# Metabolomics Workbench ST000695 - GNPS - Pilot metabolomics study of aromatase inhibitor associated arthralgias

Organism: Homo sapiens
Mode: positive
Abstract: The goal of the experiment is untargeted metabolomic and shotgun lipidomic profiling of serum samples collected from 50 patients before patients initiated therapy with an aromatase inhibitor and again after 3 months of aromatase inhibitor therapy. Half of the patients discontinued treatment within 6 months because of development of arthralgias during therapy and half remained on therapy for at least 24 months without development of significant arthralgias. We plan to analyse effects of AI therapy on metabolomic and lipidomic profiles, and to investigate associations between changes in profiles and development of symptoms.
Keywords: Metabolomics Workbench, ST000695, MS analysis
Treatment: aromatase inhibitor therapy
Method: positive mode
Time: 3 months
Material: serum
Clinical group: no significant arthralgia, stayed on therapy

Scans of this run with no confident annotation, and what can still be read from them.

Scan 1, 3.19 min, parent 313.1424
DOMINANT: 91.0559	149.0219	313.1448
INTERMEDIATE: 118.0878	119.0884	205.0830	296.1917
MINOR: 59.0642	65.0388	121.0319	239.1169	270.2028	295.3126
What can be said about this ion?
Tentative composition C19H21O4+. A better scan would help confirm this.

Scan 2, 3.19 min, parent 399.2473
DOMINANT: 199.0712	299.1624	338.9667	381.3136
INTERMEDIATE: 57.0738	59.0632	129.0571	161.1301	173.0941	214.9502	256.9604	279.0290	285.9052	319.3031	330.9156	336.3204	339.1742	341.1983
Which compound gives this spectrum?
Ion formula C18H40O7P+; adduct and structure open. A better scan would help confirm this.

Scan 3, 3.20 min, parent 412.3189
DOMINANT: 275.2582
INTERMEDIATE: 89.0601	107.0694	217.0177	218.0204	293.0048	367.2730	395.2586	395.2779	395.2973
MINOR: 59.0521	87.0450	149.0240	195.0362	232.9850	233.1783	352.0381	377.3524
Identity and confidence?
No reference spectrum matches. No confident formula. Fragments with one fitting formula: 107.0694 C4H11O3+, 89.0601 C4H9O2+, 87.0450 C4H7O2+.

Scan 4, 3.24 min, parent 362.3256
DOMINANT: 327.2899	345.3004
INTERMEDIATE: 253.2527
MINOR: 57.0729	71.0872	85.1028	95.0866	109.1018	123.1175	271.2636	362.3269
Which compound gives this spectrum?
Likely the lipid MG 17:0 (C20H40O4, [M+NH4]+).

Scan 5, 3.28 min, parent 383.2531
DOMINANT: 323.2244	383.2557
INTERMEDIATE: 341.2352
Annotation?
Ion formula C20H40KO4+; adduct and structure open. Another ion of the same compound would help confirm this. Much of the strong signal is not assigned to this ion.

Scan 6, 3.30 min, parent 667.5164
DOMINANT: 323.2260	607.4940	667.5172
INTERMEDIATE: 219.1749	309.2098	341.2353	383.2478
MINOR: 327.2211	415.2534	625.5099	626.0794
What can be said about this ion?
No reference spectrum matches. Formula candidates: C36H77O6P2+ (93% of fragment height).

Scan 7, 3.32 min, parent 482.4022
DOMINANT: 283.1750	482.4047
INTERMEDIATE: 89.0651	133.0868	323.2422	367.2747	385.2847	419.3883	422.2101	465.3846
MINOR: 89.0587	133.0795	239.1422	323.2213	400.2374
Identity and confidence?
Likely formula C25H52O7 ([M+NH4]+, ion C25H56NO7+). A better scan would help confirm this.
Possible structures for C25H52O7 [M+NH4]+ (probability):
- 0.16 CCCCCCCCCCCCCOCCOCCOCCOCCOCCOCCO
- 0.04 CCCCCCCCCCCC(C)OCCOCCOCCOCCOCCOCCO (in silico)
- 0.80 not listed

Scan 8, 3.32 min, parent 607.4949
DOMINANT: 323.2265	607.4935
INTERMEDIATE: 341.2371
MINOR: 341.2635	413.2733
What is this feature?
Tentative composition C37H67O6+. A better scan would help confirm this. Much of the strong signal is not assigned to this ion.

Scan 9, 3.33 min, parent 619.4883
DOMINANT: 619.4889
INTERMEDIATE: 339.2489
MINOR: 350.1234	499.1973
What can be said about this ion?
Tentative composition C36H68NaO6+.

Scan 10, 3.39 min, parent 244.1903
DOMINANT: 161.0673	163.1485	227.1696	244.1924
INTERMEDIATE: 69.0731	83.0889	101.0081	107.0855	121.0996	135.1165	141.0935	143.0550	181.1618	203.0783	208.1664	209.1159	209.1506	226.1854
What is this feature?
Fragment formulas: 163.1485 C12H19+, 135.1165 C10H15+, 107.0855 C8H11+. Tentative composition C13H26NO3+. Much of the strong signal is not assigned to this ion.

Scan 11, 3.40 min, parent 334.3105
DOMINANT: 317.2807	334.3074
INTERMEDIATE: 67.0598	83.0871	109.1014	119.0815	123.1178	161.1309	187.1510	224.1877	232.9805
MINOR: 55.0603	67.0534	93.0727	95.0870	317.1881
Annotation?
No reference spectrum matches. No confident formula. Fragments with one fitting formula: 123.1178 C9H15+, 109.1014 C8H13+.

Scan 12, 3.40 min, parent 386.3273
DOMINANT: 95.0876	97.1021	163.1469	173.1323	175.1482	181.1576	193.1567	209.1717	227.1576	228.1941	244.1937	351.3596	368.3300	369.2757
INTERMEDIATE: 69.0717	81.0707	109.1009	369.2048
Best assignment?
Tentative composition C22H44NO4+. A better scan would help confirm this. Much of the strong signal is not assigned to this ion.

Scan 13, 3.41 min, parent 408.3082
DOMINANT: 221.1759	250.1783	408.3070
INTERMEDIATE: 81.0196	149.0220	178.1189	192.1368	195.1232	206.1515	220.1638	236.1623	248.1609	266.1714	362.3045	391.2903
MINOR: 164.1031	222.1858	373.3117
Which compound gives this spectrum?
Tentative composition C22H43NNaO4+. Another ion of the same compound would help confirm this.

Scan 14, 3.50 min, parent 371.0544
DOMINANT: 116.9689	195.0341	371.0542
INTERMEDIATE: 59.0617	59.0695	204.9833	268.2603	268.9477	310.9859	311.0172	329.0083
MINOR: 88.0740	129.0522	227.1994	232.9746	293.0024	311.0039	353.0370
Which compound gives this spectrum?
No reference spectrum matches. No confident formula. Losses from the precursor: C3H6 to 329.0083. Fragments with one fitting formula: 59.0617 C2H7N2+.

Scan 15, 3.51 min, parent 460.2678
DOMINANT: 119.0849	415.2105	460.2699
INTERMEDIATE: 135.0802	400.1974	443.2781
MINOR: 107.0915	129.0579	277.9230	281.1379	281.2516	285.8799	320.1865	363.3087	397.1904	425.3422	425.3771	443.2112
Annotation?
Fragments: 415.2105 C24H31O6+, 135.0802 C9H11O+, 119.0849 C9H11+. Tentative composition C26H38NO6+.

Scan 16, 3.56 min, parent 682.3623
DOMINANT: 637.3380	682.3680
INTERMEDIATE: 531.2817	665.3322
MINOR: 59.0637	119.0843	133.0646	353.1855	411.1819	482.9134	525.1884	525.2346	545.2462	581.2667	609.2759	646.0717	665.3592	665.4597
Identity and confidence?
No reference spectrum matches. No confident formula.

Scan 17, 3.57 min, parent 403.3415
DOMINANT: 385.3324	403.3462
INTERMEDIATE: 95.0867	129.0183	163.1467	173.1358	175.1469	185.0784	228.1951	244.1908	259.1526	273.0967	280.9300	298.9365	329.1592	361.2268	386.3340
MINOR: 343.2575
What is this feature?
Ion formula C23H47O5+; adduct and structure open. A better scan would help confirm this.

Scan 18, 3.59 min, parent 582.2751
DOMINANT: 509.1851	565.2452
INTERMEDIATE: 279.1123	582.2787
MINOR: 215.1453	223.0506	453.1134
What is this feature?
Fragments: 565.2452 C29H43O7P2+, 509.1851 C25H35O7P2+. Tentative composition C29H46NO7P2+.

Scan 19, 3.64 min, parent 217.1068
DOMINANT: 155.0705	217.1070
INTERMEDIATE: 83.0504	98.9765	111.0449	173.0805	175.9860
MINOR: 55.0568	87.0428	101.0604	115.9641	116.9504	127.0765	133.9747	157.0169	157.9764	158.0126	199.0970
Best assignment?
Tentatively Lactone G (AA-DEG), O=C1CCCCC(=O)OCCOCCO1 (C10H16O5, [M+H]+). A better scan would help confirm this.
Possible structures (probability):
- 0.63 Lactone G (AA-DEG), O=C1CCCCC(=O)OCCOCCO1 as [M+H]+
- 0.06 bis(2-hydroxyethyl) hexanedioate, O=C(CCCCC(=O)OCCO)OCCO as [M+H-H2O]+
- 0.31 not listed

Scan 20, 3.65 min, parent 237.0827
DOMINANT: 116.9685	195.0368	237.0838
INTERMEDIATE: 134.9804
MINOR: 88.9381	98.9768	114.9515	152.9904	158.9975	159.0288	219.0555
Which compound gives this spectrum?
Reads as calcium adduct ion (CaC8H21O3S+).

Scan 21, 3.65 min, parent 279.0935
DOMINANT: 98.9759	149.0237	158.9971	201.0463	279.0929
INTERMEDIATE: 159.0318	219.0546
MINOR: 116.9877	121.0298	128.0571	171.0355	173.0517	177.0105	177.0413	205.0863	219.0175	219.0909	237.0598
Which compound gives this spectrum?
Ion formula C18H16OP+; adduct and structure open. Much of the strong signal is not assigned to this ion.

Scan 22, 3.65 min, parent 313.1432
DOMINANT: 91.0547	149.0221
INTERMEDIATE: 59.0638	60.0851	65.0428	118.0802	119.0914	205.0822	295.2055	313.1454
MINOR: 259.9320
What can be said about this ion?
Tentative composition C19H21O4+. A better scan would help confirm this.

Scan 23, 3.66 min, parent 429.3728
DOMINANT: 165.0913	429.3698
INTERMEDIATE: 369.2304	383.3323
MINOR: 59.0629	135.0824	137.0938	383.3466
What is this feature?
Tentative composition C29H49O2+. A better scan would help confirm this.

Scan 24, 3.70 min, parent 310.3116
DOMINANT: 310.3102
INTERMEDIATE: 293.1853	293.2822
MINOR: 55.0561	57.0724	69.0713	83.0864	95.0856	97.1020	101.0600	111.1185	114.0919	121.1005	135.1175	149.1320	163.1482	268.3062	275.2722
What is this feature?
Tentatively the lipid FA 20:1 amide (C20H39NO, [M+H]+). A better scan would help confirm this.

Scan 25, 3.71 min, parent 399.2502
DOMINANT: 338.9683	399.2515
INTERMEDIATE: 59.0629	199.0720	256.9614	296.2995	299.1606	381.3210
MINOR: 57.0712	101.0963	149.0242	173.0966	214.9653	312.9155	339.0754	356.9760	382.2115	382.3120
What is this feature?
Peaks explained: 299.1606 C12H28O6P+, 199.0720 C6H16O5P+. Ion formula C18H40O7P+; adduct and structure open.
